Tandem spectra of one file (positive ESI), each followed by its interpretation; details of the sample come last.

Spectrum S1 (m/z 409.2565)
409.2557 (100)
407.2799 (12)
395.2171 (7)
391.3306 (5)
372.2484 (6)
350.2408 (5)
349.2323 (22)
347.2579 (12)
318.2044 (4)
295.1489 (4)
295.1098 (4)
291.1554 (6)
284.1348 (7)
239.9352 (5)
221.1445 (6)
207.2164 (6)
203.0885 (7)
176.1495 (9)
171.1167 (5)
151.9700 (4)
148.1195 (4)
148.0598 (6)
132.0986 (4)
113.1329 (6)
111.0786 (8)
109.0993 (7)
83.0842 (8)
Best ion formula, uncertain: C21H38NaO6+. A better scan would help confirm this. Eluted at 6.7 min.

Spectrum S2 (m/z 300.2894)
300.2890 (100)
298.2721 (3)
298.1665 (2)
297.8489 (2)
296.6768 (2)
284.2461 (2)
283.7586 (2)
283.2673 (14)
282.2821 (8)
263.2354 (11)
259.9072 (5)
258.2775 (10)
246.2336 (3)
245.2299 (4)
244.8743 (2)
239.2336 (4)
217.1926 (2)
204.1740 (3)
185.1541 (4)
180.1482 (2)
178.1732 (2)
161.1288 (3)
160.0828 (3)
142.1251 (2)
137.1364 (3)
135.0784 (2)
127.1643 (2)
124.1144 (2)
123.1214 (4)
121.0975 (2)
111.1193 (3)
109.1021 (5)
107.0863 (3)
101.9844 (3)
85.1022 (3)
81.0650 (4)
Ion formula C18H38NO2+; adduct and structure open. Eluted at 6.7 min.

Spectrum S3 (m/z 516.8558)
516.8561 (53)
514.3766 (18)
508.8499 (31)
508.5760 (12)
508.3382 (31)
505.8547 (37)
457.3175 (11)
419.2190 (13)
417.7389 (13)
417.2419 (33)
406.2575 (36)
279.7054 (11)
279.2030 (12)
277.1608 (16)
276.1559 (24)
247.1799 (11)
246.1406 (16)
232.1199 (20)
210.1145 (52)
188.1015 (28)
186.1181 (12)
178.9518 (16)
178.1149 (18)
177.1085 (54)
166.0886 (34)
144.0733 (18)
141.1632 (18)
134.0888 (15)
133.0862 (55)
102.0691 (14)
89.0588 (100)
Low-mass fragments fit 141.1632 C10H21+, 133.0862 C6H13O3+, 89.0588 C4H9O2+. Eluted at 6.8 min.

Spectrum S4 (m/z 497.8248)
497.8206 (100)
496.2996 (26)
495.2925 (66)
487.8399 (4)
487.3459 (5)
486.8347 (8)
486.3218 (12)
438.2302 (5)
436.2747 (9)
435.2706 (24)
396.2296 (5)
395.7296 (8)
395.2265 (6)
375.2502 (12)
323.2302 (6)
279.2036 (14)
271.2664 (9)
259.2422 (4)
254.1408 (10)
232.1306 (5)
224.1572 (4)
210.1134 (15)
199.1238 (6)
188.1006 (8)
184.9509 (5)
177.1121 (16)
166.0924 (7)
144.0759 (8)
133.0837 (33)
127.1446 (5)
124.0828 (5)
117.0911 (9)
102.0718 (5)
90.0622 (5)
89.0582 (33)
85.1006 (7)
Low-mass fragments fit 144.0759 C5H10N3O2+, 117.0911 C6H13O2+, 85.1006 C6H13+. Eluted at 6.8 min.

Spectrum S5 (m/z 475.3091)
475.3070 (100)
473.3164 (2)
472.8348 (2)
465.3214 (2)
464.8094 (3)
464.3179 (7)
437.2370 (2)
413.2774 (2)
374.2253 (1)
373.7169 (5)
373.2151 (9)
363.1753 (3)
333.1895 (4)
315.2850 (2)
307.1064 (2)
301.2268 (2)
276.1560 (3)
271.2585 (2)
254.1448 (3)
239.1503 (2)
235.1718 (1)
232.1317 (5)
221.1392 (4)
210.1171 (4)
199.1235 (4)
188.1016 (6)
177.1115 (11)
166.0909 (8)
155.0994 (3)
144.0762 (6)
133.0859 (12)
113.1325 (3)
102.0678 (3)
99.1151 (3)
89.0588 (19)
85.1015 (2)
Low-mass fragments fit 133.0859 C6H13O3+, 113.1325 C8H17+, 89.0588 C4H9O2+, 85.1015 C6H13+. Eluted at 6.8 min.

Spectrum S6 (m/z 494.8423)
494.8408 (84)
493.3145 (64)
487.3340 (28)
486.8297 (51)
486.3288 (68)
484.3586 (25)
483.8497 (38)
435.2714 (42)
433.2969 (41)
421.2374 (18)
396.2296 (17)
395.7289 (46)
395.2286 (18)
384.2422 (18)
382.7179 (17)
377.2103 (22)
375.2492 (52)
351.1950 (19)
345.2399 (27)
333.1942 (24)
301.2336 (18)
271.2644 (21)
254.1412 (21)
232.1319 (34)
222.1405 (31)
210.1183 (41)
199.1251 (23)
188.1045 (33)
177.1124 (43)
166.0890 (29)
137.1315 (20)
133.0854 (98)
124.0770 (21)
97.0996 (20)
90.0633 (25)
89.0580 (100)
Low-mass fragments fit 137.1315 C10H17+. Eluted at 6.8 min.

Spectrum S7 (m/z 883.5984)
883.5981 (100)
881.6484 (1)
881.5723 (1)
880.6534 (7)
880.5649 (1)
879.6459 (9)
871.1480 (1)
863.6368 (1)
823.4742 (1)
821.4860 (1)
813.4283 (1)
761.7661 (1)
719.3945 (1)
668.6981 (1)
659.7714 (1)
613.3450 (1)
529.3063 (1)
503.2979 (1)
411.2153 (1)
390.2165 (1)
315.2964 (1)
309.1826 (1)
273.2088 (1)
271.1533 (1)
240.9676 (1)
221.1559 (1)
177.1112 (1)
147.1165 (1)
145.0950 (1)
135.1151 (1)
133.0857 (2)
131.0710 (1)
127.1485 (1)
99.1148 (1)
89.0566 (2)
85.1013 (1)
Best ion formula, uncertain: C43H88NaO16+. This ion alone may not settle the call. Eluted at 6.8 min.

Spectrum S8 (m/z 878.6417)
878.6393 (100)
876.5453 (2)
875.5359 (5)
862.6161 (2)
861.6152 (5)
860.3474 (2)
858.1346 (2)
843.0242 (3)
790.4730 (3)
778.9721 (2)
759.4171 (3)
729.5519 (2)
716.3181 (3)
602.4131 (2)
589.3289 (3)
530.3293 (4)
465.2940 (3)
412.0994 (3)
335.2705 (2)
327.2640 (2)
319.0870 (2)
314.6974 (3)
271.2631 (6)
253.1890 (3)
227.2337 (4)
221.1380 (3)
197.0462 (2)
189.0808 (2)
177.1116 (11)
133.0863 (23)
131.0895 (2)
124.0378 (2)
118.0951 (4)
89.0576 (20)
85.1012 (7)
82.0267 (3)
Best ion formula, uncertain: C43H92NO16+. Eluted at 6.8 min.

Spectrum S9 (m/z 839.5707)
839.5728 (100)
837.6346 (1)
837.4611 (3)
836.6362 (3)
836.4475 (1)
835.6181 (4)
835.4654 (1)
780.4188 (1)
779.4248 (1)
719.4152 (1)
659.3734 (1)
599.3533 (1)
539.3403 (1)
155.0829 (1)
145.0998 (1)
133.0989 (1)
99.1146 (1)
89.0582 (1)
Best ion formula, uncertain: C41H84NaO15+. This ion alone may not settle the call. Eluted at 6.8 min.

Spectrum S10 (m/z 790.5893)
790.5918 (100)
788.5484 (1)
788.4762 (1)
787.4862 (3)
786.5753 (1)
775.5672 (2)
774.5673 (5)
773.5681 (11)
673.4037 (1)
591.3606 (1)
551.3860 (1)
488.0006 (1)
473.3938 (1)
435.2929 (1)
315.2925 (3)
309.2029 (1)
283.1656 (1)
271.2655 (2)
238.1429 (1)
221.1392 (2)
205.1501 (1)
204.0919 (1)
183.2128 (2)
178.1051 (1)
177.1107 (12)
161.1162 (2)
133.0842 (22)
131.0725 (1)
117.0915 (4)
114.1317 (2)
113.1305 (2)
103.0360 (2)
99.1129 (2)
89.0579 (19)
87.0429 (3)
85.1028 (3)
Ion formula C39H84NO14+; adduct and structure open. A better scan would help confirm this. Eluted at 6.8 min.

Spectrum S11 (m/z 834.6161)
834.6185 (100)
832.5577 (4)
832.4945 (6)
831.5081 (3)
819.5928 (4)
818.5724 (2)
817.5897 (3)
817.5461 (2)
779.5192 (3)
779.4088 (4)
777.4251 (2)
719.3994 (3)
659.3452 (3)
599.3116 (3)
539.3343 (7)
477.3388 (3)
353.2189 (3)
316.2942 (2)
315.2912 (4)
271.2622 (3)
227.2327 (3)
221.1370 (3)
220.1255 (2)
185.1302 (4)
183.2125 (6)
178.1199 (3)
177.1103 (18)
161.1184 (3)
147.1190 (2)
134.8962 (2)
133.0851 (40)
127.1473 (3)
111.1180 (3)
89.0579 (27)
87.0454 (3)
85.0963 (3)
Best ion formula, uncertain: C41H88NO15+. Eluted at 6.8 min.

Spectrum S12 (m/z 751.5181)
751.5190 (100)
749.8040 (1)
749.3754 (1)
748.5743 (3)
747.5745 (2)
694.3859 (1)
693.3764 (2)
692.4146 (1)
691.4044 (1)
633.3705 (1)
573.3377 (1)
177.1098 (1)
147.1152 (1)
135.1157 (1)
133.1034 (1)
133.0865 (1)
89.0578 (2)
Best ion formula, uncertain: C37H76NaO13+. This ion alone may not settle the call. Eluted at 6.8 min.

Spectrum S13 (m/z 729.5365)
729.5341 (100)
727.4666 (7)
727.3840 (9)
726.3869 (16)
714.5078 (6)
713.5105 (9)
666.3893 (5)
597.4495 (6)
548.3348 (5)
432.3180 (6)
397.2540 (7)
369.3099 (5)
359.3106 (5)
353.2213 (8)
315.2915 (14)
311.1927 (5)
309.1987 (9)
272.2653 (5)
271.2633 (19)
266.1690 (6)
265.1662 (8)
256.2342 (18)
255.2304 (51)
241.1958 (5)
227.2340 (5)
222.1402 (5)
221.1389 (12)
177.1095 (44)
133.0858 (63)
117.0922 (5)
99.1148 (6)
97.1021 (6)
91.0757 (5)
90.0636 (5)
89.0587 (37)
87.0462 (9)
Best ion formula, uncertain: C37H77O13+. Estimated probability 0.81. Eluted at 6.8 min.
Possible structures for C37H76O13 [M+H]+ (probability): CCCCCCCCCCCCCOCCOCCOCCOCCOCCOCCOCCOCCOCCOCCOCCOCCO, p=0.14; CC(C)CCCCCCCCCCOCCOCCOCCOCCOCCOCCOCCOCCOCCOCCOCCOCCO, p=0.05; CCCCCCC(CCCCC)COCCOCCOCCOCCOCCOCCOCCOCCOCCOCCOCCOCCO, p=0.03; CCCCCCCC(CCCCC)OCCOCCOCCOCCOCCOCCOCCOCCOCCOCCOCCOCCO, p=0.03; something else, p=0.75
Assigned peaks: 89.0587 C4H9O2+; 91.0757 C4H11O2+; 133.0858 C6H13O3+; 221.1389 C10H21O5+; 241.1958 C18H25+; 255.2304 C16H31O2+; 271.2633 C17H35O2+; 729.5341 C37H77O13+ (precursor)

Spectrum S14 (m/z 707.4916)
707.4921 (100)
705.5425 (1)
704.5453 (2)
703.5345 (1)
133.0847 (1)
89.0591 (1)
Best ion formula, uncertain: C35H72NaO12+. This ion alone may not settle the call. Eluted at 6.8 min.

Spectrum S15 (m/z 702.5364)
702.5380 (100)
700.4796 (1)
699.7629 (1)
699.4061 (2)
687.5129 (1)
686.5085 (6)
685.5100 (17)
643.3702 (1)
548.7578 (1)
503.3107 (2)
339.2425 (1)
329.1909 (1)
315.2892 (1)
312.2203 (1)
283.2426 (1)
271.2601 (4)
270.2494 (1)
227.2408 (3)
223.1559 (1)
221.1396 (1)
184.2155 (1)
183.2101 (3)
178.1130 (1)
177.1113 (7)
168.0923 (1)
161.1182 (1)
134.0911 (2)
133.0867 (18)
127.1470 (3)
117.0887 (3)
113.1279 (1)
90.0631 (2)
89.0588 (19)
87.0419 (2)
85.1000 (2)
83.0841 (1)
Ion C35H76NO12+, likely [M+NH4]+ of C35H72O12; structure open. A better scan would help confirm this. Estimated probability 0.70. Eluted at 6.8 min.
Possible structures for C35H72O12 [M+NH4]+ (probability): CCCCCCCCCCCCCOCCOCCOCCOCCOCCOCCOCCOCCOCCOCCOCCO, p=0.13; CC(C)CCCCCCCCCCOCCOCCOCCOCCOCCOCCOCCOCCOCCOCCOCCO, p=0.05; something else, p=0.82
Assigned peaks: 85.1000 C6H13+; 89.0588 C4H9O2+; 127.1470 C9H19+; 177.1113 C8H17O4+; 183.2101 C13H27+; 283.2426 C21H31+; 315.2892 C19H39O3+; 685.5100 C35H73O12+ (NH3 lost); 702.5380 C35H76NO12+ (precursor)

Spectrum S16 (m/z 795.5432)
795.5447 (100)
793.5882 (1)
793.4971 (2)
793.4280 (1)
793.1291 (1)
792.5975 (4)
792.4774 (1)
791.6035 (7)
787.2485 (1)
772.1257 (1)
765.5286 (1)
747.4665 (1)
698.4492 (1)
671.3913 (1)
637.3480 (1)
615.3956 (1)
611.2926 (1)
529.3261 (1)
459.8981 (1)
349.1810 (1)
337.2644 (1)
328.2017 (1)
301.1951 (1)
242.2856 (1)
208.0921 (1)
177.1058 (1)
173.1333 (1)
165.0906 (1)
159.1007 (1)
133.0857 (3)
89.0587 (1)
Ion formula C39H80NaO14+; adduct and structure open. This ion alone may not settle the call. Eluted at 6.8 min.

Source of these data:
Organism or sample type: Homo sapiens
Instrument: maXis
Study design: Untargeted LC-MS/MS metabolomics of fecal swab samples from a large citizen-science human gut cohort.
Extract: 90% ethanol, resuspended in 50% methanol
Material: feces
Clinical group: healthy
Project: AmericanGut3K dataset
Tags: Fecal
